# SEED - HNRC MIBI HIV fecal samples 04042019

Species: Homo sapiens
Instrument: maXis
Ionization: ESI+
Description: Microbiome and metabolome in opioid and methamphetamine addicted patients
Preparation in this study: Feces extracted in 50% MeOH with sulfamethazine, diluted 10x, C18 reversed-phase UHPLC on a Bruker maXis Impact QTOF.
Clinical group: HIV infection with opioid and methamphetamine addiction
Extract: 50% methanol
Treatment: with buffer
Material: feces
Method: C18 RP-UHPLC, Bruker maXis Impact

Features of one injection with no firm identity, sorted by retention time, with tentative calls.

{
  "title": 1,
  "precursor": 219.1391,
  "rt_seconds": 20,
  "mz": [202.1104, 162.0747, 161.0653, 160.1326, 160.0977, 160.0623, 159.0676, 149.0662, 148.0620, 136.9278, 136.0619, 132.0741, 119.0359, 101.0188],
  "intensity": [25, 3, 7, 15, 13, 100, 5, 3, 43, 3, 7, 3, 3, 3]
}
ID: No annotation.

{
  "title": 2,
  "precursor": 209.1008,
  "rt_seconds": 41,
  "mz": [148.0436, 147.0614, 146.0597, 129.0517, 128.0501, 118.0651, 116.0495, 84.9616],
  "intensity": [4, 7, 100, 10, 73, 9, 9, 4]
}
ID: Not annotated.

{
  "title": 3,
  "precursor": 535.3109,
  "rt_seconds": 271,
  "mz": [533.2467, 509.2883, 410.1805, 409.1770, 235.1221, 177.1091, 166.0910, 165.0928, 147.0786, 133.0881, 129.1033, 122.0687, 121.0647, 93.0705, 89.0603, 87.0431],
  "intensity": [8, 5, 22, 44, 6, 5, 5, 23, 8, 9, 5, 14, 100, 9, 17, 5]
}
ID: Ion formula probably C26H47O11+. This ion alone may not settle the call. Confidence 0.80.
Annotated peaks: 89.0603: C4H9O2+ | 93.0705: C7H9+ | 121.0647: C8H9O+

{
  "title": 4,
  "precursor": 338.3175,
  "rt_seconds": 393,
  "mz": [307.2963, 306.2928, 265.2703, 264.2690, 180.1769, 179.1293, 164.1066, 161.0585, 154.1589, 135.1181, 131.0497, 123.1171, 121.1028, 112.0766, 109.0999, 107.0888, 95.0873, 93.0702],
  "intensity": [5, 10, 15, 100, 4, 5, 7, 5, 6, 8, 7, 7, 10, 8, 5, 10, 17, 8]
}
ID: Mass differences fit CH4O to 306.2928. Fragments with one fitting formula: 154.1589 C10H20N+, 123.1171 C9H15+, 112.0766 C6H10NO+, 93.0702 C7H9+. Tentative formulas, best first: C20H40N3O+ (score 0.15, explains 43%).

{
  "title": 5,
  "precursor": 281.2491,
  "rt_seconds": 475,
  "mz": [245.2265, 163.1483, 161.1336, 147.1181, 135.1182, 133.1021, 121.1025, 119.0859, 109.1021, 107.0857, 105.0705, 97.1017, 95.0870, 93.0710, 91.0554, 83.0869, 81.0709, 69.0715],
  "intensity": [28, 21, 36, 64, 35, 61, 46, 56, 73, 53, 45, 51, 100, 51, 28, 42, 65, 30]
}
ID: Ion formula probably C18H33O2+. This scan alone may not settle the call. Confidence 0.60.
Annotated peaks: 81.0709: C6H9+ | 91.0554: C7H7+ | 93.0710: C7H9+ | 97.1017: C7H13+ | 105.0705: C8H9+ | 107.0857: C8H11+ | 109.1021: C8H13+ | 119.0859: C9H11+ | 121.1025: C9H13+ | 133.1021: C10H13+ | 135.1182: C10H15+ | 147.1181: C11H15+ | 163.1483: C12H19+ | 245.2265: C18H29+ loss of 2 H2O

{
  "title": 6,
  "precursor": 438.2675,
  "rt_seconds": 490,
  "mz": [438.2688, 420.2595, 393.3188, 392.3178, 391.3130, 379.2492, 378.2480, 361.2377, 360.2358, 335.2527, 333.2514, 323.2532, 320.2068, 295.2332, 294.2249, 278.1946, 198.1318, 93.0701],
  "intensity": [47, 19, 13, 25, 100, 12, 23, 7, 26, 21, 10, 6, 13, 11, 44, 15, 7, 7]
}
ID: Mass differences fit C2H4O2 to 378.2480. Fragments with one fitting formula: 93.0701 C7H9+.

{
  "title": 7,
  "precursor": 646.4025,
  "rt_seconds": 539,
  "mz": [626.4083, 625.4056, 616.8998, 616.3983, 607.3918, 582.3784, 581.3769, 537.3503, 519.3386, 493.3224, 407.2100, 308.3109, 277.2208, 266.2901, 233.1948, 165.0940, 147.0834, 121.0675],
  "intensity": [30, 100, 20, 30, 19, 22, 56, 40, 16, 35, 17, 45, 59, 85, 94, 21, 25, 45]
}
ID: Ion formula probably C29H60NO14+. The call may need more than this one scan. Much of the strong signal is not assigned to this ion.

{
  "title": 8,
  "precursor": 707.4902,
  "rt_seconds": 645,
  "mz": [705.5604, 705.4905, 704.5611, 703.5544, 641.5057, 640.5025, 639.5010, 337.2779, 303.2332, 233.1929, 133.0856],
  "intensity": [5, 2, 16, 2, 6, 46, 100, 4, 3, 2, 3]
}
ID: Tentative formulas, best first: C36H73N2O7P2+ (score 0.10, explains 62%).

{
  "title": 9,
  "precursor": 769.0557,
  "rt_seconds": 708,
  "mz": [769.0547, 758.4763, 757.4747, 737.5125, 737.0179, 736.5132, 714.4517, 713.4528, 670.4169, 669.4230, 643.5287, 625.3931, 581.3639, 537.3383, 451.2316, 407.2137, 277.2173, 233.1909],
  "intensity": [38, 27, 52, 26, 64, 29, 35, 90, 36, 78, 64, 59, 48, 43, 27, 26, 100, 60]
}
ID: Unknown.

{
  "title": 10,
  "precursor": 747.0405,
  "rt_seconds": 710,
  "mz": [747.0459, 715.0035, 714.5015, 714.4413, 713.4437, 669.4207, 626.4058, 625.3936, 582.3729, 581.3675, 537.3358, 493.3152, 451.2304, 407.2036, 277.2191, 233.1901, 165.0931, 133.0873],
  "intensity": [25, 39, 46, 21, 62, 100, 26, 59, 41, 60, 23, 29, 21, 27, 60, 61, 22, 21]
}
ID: Unassigned.
